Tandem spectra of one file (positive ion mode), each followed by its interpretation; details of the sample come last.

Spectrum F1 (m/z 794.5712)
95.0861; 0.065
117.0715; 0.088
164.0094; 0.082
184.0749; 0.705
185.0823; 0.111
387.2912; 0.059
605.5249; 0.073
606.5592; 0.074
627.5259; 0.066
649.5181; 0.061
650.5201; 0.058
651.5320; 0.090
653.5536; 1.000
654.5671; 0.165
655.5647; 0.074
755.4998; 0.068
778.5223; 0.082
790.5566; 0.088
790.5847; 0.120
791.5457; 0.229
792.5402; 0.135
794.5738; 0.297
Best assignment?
Composition C45H81NO8P+; not identified further. It comes off at 7.6 min.

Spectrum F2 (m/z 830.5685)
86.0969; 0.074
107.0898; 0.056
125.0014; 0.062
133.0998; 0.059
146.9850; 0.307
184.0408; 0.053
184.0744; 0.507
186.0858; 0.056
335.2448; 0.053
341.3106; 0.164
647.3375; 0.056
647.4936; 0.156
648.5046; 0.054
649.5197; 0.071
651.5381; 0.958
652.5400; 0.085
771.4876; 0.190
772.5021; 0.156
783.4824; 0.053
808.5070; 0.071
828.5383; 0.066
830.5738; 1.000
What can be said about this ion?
Best ion formula, uncertain: C48H81NO8P+. It comes off at 7.9 min.

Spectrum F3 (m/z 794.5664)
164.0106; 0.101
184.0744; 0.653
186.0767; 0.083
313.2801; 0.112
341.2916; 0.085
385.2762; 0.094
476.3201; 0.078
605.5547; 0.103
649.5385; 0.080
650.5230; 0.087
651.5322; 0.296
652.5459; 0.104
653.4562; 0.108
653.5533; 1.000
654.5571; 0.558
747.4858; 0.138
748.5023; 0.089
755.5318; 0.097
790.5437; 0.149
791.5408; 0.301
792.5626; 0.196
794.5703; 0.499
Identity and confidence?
Best ion formula, uncertain: C45H81NO8P+. It comes off at 7.6 min.
Fragment ions: 164.0106 C4H7NO4P+ | 184.0744 C5H15NO4P+ | 476.3201 C24H47NO6P+ | 605.5547 C39H73O4+ | 649.5385 C40H74O4P+ | 652.5459 C39H75NO4P+ | 653.4562 C37H66O7P+ | 794.5703 C45H81NO8P+ precursor

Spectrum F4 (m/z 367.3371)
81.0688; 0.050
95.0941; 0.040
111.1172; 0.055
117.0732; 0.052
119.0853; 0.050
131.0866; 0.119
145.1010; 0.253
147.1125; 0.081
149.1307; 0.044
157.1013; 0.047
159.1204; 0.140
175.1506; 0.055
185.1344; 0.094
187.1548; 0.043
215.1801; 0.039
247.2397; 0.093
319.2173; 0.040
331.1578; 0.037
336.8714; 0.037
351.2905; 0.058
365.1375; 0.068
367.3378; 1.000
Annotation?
Best ion formula, uncertain: C27H43+. It comes off at 7.9 min.

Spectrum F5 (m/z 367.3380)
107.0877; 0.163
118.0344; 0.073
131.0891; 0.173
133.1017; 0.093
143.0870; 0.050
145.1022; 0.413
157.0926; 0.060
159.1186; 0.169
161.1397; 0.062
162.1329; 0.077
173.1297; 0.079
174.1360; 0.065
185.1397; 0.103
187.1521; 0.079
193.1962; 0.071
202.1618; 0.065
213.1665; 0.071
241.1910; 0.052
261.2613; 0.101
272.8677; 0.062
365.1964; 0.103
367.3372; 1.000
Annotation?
Best ion formula, uncertain: C27H43+. It comes off at 7.8 min.
Fragment ions: 107.0877 C8H11+ | 133.1017 C10H13+ | 143.0870 C11H11+ | 145.1022 C11H13+ | 159.1186 C12H15+ | 193.1962 C14H25+ | 213.1665 C16H21+ | 261.2613 C19H33+ | 367.3372 C27H43+ precursor

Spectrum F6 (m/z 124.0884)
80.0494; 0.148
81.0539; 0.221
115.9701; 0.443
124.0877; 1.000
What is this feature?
Best ion formula, uncertain: C6H10N3+. A better scan would help confirm this. It comes off at 7.6 min.

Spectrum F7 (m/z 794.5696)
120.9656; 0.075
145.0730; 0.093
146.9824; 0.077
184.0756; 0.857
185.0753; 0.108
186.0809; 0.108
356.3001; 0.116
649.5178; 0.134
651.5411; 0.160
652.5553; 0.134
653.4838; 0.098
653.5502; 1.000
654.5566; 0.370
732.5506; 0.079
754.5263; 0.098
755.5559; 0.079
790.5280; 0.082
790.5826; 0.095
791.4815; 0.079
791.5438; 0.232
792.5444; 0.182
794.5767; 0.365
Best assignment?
Composition C45H81NO8P+; not identified further. It comes off at 7.9 min.
Fragment ions: 356.3001 C24H38NO+ | 794.5767 C45H81NO8P+ precursor

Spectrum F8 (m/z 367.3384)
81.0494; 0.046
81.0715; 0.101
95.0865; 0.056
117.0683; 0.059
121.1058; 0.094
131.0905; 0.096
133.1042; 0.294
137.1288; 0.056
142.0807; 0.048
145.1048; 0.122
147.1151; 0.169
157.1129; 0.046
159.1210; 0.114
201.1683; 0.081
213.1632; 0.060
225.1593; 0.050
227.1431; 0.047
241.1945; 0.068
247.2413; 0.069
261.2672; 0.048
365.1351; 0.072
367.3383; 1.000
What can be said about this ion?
Best ion formula, uncertain: C27H43+. It comes off at 7.9 min.

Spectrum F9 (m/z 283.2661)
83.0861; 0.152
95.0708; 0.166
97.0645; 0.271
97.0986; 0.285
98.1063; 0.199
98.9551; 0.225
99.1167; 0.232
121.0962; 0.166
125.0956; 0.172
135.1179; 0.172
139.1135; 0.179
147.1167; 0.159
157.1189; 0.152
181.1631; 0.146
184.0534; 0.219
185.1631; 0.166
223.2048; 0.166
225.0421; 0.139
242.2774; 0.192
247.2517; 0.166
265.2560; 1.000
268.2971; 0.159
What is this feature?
Composition C18H35O2+; not identified further. A better scan would help confirm this. It comes off at 7.6 min.

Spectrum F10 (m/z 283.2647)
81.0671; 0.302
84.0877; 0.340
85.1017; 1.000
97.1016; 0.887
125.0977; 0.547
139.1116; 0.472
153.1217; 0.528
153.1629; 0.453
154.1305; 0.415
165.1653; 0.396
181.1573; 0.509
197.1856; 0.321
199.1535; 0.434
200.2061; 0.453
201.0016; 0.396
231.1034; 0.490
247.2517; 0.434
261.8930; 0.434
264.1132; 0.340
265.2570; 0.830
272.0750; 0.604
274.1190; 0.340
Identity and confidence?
Best ion formula, uncertain: C18H35O2+. Some main peaks are unassigned, so the spectrum may be mixed. It comes off at 7.6 min.

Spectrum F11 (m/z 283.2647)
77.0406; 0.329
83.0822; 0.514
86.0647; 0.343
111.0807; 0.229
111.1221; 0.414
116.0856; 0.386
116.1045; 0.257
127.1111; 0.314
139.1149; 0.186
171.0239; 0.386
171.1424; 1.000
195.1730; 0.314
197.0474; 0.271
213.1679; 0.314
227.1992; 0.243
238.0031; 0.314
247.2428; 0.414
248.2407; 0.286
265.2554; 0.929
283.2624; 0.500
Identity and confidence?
Best ion formula, uncertain: C18H35O2+. It comes off at 7.6 min.

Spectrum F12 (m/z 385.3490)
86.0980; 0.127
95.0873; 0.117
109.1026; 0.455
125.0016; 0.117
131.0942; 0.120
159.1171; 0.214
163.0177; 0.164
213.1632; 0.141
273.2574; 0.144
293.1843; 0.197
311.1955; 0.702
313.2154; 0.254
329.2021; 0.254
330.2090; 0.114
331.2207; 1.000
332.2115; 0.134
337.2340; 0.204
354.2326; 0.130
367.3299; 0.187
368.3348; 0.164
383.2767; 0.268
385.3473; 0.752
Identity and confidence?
Fragments with one fitting formula: 109.1026 C8H13+, 95.0873 C7H11+, 86.0980 C5H12N+. It comes off at 7.9 min.

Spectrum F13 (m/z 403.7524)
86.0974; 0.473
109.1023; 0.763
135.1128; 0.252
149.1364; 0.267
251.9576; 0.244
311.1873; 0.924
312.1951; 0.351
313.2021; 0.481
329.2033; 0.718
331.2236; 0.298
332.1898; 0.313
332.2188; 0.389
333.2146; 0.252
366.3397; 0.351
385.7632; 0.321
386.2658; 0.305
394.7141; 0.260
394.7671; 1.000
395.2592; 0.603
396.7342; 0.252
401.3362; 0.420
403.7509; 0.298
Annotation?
Fragments with one fitting formula: 135.1128 C5H15N2O2+, 109.1023 C8H13+, 86.0974 C5H12N+. Commonly read as 86.0974 (leucine or isoleucine immonium), though other structures fit. It comes off at 7.9 min.

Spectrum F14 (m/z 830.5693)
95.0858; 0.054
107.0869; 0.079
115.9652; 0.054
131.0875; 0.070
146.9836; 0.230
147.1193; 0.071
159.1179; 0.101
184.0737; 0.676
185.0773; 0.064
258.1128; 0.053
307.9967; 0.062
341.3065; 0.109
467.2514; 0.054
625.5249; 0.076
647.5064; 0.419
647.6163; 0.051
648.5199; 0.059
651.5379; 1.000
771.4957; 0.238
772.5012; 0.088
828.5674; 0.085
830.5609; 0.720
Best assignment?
Precursor loses C3H9N to 771.4957. Fragments with one fitting formula: 131.0875 C10H11+, 107.0869 C8H11+. It comes off at 7.9 min.

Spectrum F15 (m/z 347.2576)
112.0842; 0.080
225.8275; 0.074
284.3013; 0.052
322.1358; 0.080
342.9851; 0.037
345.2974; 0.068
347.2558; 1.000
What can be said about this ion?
Best ion formula, uncertain: C20H36NaO3+. This ion alone may not settle the call. It comes off at 7.7 min.

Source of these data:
Organism: Mus musculus
Instrument: Bruker impact HD (Q-TOF)
Time: embryonic day 17.5
Material: fetal brain
Study: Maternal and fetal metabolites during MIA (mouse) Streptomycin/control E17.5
